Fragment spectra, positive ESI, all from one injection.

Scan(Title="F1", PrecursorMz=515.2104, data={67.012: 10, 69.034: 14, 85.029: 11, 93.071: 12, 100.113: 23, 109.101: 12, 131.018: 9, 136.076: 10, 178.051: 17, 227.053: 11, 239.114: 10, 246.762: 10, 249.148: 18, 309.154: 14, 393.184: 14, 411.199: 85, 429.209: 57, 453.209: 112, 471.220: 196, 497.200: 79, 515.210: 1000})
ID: C22H36NaO12+; most likely C22H36O12 as [M+Na]+. No structure assigned. Energy setting: 27.5.

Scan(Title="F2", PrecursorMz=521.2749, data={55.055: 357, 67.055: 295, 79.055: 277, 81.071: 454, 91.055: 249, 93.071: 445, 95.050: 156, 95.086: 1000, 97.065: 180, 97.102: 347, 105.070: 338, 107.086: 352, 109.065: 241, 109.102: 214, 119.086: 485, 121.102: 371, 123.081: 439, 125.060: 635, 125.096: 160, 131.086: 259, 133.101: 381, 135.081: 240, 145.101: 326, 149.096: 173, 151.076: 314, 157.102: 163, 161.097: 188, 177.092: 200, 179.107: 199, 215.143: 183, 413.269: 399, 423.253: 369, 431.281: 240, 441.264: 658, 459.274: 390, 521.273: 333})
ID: Ion formula probably C28H41O9+. Estimated probability 0.81. Energy setting: 27.5.

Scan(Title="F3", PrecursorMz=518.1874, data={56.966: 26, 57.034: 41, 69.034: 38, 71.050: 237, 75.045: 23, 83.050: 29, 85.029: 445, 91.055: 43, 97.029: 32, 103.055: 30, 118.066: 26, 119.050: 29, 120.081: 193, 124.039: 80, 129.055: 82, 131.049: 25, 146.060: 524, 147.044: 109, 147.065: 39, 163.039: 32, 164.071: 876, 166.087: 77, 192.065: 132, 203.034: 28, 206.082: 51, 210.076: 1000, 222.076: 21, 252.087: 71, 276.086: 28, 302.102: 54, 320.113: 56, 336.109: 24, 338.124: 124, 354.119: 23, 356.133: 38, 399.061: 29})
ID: Mass differences fit C6H12O6 to 338.124. C22H32NO13+; most likely C22H31NO13 as [M+H]+. No structure assigned. Estimated probability 0.83. Energy setting: 27.5.

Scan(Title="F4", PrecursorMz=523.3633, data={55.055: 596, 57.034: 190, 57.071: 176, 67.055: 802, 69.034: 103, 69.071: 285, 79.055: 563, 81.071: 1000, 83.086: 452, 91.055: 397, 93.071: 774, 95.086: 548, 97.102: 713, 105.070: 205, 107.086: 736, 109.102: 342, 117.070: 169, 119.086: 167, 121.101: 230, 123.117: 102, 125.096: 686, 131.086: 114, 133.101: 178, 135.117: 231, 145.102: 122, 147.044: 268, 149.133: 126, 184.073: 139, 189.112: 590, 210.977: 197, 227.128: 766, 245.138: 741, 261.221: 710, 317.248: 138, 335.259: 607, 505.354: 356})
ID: Mass differences fit H2O to 505.354. Ion formula probably C30H51O7+. Energy setting: 27.5.

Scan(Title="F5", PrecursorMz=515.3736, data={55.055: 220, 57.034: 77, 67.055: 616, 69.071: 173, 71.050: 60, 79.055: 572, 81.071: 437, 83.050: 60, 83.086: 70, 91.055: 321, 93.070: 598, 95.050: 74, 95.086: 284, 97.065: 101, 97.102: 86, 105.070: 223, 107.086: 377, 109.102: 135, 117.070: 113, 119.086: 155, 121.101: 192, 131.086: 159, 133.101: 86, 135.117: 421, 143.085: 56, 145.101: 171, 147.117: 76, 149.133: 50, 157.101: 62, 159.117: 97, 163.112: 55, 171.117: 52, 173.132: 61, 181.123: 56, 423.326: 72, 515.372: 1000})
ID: Small ions: 93.070 C7H9+, 81.071 C6H9+, 79.055 C6H7+. Energy setting: 27.5.

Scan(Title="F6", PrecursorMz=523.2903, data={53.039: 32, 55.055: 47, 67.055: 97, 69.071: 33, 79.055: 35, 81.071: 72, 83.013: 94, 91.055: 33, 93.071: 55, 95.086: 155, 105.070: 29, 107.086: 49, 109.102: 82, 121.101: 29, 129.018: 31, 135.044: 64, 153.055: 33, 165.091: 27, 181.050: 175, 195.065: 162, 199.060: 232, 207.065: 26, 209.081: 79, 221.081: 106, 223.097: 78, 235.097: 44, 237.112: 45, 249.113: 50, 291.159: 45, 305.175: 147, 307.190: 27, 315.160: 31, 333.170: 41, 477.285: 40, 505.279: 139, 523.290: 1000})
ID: Ion formula probably C28H43O9+. Estimated probability 0.78. Energy setting: 27.5.

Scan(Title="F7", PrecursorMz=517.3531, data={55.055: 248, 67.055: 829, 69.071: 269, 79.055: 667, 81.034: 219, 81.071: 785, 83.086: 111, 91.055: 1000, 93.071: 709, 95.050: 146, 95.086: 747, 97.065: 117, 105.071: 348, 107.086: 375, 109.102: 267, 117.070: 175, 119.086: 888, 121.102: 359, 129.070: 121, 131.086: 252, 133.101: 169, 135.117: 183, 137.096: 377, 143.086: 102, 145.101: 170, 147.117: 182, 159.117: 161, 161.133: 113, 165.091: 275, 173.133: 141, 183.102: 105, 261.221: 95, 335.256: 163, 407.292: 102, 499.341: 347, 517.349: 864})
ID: Small ions: 119.086 C9H11+, 95.086 C7H11+, 91.055 C7H7+. Commonly read as 91.055 (benzyl or tropylium), though other structures fit. Energy setting: 27.5.

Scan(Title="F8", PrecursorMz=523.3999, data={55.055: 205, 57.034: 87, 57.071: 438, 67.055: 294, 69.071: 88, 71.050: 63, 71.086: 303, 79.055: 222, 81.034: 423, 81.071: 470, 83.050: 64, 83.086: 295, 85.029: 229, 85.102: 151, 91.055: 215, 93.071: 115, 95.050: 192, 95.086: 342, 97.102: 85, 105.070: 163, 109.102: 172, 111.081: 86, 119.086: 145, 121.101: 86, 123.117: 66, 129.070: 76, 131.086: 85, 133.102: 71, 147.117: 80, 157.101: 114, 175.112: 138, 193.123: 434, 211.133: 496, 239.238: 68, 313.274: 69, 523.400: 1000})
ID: Ion formula probably C31H55O6+. Estimated probability 0.81. Energy setting: 27.5.

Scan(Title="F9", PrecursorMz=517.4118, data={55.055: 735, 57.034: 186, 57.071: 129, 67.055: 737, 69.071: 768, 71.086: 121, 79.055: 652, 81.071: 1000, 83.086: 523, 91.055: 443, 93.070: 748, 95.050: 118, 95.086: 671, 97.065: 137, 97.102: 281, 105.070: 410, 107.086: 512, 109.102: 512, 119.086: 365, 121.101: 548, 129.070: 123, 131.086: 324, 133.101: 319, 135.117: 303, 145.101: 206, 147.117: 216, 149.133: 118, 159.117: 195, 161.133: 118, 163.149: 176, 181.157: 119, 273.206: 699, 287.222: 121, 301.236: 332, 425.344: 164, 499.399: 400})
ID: Ion formula probably C29H57O7+. Energy setting: 27.5.

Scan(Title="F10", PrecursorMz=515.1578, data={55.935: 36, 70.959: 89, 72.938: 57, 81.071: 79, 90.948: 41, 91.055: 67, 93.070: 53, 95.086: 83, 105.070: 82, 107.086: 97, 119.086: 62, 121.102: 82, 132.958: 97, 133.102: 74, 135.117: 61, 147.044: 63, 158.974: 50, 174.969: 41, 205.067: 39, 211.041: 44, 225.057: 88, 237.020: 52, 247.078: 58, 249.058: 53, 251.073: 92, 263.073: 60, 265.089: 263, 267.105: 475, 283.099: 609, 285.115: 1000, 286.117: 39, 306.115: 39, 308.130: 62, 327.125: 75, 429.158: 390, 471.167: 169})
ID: Mass differences fit C3H2O3 to 429.158. Small ions: 107.086 C8H11+, 105.070 C8H9+, 95.086 C7H11+. Energy setting: 27.5.

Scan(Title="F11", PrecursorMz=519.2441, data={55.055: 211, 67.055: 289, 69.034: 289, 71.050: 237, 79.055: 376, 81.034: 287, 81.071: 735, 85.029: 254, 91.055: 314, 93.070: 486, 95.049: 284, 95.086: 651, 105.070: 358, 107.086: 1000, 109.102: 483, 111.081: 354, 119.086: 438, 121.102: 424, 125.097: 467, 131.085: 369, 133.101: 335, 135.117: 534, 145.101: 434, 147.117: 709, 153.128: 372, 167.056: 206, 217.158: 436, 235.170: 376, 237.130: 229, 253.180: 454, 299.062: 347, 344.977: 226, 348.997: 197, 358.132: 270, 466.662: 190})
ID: C24H39O12+; most likely C24H38O12 as [M+H]+. No structure assigned. Estimated probability 0.85. Energy setting: 27.5.

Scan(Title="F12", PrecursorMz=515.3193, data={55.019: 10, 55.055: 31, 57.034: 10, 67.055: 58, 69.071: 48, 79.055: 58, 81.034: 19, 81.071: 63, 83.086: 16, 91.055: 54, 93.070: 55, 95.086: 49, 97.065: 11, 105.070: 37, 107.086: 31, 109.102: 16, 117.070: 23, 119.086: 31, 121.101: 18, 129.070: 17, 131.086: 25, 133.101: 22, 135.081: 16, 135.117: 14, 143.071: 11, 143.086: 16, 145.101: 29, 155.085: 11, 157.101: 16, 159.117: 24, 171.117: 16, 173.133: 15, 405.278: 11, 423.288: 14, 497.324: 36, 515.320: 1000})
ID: Small ions: 95.086 C7H11+, 93.070 C7H9+, 91.055 C7H7+. Commonly read as 91.055 (benzyl or tropylium), though other structures fit. Energy setting: 27.5.

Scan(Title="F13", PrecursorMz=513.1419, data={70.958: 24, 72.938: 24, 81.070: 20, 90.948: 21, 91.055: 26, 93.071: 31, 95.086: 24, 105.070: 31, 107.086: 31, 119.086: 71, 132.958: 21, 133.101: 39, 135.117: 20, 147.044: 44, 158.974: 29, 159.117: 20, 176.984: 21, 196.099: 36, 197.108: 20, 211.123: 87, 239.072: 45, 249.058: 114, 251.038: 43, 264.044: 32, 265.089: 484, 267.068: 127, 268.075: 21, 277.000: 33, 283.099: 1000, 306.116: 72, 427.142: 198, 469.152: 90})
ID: Mass differences fit C3H2O3 to 427.142. Small ions: 119.086 C9H11+. Energy setting: 27.5.

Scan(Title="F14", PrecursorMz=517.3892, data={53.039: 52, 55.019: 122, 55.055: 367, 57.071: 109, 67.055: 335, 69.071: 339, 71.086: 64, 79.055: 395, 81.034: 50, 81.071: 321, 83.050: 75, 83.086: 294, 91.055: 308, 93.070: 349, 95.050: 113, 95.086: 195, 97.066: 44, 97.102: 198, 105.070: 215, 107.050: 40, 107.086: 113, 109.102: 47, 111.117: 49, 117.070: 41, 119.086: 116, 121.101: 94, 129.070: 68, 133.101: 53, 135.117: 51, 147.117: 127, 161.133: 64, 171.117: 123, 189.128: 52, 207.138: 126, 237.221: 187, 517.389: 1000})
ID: Ion formula probably C32H53O5+. Energy setting: 27.5.

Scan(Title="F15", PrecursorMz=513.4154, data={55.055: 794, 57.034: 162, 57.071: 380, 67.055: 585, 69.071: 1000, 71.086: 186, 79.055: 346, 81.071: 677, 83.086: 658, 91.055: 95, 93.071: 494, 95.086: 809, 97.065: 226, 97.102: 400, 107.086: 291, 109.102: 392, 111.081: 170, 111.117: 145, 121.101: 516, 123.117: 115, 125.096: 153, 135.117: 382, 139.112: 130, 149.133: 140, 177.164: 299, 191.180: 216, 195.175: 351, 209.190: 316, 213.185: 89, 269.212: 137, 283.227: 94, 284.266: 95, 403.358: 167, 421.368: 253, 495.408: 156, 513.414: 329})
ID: Small ions: 121.101 C9H13+, 95.086 C7H11+, 93.071 C7H9+. Energy setting: 27.5.

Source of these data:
Species named by the depositors: Nephrolepis auriculata
Mass spectrometer: Q Exactive
Dataset: Reference metabolome of Nephrolepis auriculata, several tissues, redundant spectra removed
